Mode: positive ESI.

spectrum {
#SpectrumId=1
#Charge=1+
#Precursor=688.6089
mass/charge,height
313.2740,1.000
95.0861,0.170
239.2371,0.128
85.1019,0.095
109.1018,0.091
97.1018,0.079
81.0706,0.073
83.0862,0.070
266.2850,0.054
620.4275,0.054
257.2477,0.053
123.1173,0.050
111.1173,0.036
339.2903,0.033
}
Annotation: Tentative composition C40H82NO7+. Confidence 0.64. Retention 823 s.
Fragment ions: 81.0706 = C6H9+; 83.0862 = C6H11+; 85.1019 = C6H13+; 95.0861 = C7H11+; 97.1018 = C7H13+; 109.1018 = C8H13+; 123.1173 = C9H15+; 239.2371 = C16H31O+; 257.2477 = C16H33O2+; 266.2850 = C18H36N+; 313.2740 = C19H37O3+
Ranked candidates for C40H78O7 [M+NH4]+: CCCCCCCCCCCCCCCC(=O)OCC(COCCOCCOC)OC(=O)CCCCCCCCCCCCCCC (9%); CCCCCCCCCCCCCCCCCC(=O)OCC(O)COCC(O)COC(=O)CCCCCCCCCCCCCCC (in silico) (4%); CCCCCCCCCCCCCCCCCC(=O)OCC(CO)OC(CO)COC(=O)CCCCCCCCCCCCCCC (4%); something else (83%)

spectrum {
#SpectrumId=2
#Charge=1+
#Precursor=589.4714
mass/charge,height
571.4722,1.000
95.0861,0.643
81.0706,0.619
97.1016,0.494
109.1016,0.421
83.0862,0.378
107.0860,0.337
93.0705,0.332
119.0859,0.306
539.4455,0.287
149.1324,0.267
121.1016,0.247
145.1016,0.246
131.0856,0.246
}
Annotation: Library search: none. No formula scored well. Fragments with one fitting formula: 149.1324 C11H17+, 145.1016 C11H13+, 131.0856 C10H11+, 121.1016 C9H13+, 119.0859 C9H11+, 109.1016 C8H13+, 107.0860 C8H11+, 97.1016 C7H13+, 95.0861 C7H11+, 93.0705 C7H9+, 83.0862 C6H11+, 81.0706 C6H9+. Retention 686 s.

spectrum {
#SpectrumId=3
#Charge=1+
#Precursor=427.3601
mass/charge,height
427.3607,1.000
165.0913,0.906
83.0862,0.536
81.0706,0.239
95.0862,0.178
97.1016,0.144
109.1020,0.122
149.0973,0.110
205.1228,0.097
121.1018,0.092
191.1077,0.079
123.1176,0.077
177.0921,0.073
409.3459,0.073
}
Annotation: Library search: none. Tentative formulas, best first: C26H51O2S+ 0.09. Fragments with one fitting formula: 123.1176 C9H15+, 121.1018 C9H13+, 109.1020 C8H13+, 97.1016 C7H13+, 95.0862 C7H11+, 83.0862 C6H11+, 81.0706 C6H9+. Retention 670 s.

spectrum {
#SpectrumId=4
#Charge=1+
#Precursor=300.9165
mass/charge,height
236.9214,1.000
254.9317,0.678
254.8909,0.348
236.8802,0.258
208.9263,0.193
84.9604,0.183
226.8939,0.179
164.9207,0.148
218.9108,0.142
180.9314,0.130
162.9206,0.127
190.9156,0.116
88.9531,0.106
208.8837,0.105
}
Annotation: Likely inorganic or metal-containing ion. Confidence 0.80. Retention 834 s.

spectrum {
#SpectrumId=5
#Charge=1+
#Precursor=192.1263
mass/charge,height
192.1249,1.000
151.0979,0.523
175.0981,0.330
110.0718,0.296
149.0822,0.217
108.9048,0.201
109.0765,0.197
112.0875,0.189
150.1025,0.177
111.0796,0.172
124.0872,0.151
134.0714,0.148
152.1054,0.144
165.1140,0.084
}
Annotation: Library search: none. No formula scored well. Fragments with one fitting formula: 150.1025 C8H12N3+, 134.0714 C7H8N3+, 124.0872 C6H10N3+, 109.0765 C6H9N2+. Retention 731 s.

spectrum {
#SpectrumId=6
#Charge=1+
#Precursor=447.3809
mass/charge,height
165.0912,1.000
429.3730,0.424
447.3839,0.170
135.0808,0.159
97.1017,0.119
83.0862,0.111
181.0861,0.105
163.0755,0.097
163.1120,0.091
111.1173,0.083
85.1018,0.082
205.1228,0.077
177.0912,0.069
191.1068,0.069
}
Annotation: Likely formula C29H50O3 ([M+H]+, ion C29H51O3+). Confidence 0.85. Retention 729 s.
Fragment ions: 83.0862 = C6H11+; 85.1018 = C6H13+; 97.1017 = C7H13+; 111.1173 = C8H15+; 135.0808 = C9H11O+; 163.0755 = C10H11O2+; 163.1120 = C11H15O+; 165.0912 = C10H13O2+; 177.0912 = C11H13O2+; 181.0861 = C10H13O3+; 191.1068 = C12H15O2+; 205.1228 = C13H17O2+; 429.3730 = C29H49O2+; 447.3839 = C29H51O3+ (precursor)
Ranked candidates for C29H50O3 [M+H]+: Tocopherylquinone, CC1=C(C)C(=O)C(CCC(C)(O)CCCC(C)CCCC(C)CCCC(C)C)=C(C)C1=O (50%); CC1=C(C)C(=O)C2(CCC(C)CCCC(C)CCCC(C)CCCC(C)C)OC2(C)C1=O (6%); CC1=C(C)C2=C(CCC(C)(CCCC(C)CCCC(C)CCCC(C)C)O2)C(C)(O)C1=O (6%); Cc1c(O)c(C)c2c(c1CO)OC(C)(CCCC(C)CCCC(C)CCCC(C)C)CC2 (5%); CC1=C(C)C(C)(O)C(=O)C2=C1OC(C)(CCCC(C)CCCC(C)CCCC(C)C)CC2 (4%); something else (29%)

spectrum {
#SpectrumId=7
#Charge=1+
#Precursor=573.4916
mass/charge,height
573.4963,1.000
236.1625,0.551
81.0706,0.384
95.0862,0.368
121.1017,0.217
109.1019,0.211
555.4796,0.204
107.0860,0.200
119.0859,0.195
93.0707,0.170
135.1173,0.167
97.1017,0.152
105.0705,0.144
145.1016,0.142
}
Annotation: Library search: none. No formula scored well. Fragments with one fitting formula: 145.1016 C11H13+, 135.1173 C10H15+, 121.1017 C9H13+, 119.0859 C9H11+, 109.1019 C8H13+, 107.0860 C8H11+, 105.0705 C8H9+, 97.1017 C7H13+, 95.0862 C7H11+, 93.0707 C7H9+, 81.0706 C6H9+. Retention 674 s.

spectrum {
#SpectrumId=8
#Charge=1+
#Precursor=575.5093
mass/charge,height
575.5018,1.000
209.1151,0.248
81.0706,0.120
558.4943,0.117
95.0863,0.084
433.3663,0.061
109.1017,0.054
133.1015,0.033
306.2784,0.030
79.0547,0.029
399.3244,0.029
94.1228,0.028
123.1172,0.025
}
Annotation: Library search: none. No formula scored well. Fragments with one fitting formula: 133.1015 C10H13+, 123.1172 C9H15+, 109.1017 C8H13+, 95.0863 C7H11+, 81.0706 C6H9+, 79.0547 C6H7+. Retention 794 s.

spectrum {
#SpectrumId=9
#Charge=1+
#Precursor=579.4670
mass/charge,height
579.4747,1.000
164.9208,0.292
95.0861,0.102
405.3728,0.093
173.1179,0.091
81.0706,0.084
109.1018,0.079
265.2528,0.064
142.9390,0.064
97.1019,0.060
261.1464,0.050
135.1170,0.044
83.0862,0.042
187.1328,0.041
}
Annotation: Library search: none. No formula scored well. Fragments with one fitting formula: 173.1179 C9H17O3+, 135.1170 C10H15+, 109.1018 C8H13+, 97.1019 C7H13+, 95.0861 C7H11+, 83.0862 C6H11+, 81.0706 C6H9+. Retention 794 s.

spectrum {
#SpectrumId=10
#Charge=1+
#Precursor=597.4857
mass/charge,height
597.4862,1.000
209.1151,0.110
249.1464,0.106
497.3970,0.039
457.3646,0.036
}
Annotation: Tentative composition C37H66NaO4+. This ion alone may not settle the call. Confidence 0.89. Retention 717 s.
Fragment ions: 209.1151 = C10H18NaO3+; 249.1464 = C13H22NaO3+; 457.3646 = C28H50NaO3+; 497.3970 = C31H54NaO3+; 597.4862 = C37H66NaO4+ (precursor)

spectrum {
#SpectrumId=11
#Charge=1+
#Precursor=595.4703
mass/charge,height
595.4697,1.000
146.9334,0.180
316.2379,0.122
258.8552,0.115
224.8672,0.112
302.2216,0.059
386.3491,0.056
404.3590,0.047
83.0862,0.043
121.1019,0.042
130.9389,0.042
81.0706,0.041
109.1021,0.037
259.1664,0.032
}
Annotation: Tentative composition C37H64NaO4+. This ion alone may not settle the call. Retention 733 s.

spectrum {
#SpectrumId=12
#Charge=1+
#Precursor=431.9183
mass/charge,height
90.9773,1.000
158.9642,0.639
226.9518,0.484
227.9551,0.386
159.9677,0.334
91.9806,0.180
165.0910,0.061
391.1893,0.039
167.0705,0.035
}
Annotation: Likely inorganic or metal-containing ion. Confidence 0.80. Retention 802 s.

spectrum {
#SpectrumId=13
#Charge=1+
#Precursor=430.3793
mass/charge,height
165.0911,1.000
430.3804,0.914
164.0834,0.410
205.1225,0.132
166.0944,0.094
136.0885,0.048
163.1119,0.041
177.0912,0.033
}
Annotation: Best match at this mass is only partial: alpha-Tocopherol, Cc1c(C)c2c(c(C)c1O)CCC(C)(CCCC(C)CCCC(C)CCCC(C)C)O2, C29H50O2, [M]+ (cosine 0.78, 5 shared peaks). No formula scored well. Retention 727 s.

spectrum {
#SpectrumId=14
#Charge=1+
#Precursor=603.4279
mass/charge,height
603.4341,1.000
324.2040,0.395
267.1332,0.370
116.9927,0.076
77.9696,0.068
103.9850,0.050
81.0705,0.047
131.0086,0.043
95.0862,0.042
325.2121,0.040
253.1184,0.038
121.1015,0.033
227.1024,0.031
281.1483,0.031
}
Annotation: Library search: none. No formula scored well. Fragments with one fitting formula: 121.1015 C9H13+, 95.0862 C7H11+, 81.0705 C6H9+. Retention 690 s.

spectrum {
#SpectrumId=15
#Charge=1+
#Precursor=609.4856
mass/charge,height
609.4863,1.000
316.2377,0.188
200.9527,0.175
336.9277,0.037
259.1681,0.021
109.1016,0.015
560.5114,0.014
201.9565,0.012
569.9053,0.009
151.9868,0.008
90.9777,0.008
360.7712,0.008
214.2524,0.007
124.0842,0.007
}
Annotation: The ion is C38H66NaO4+. This ion alone may not settle the call. Retention 784 s.

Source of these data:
Species: Mus musculus
Acquired on: Q Exactive
Sample: material: feces; health: healthy; extract: methanol-water (4:1); method: C18 reverse phase, positive ESI, Q Exactive
Dataset: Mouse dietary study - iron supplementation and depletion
Keywords: Dietary study, iron, metals
Accession: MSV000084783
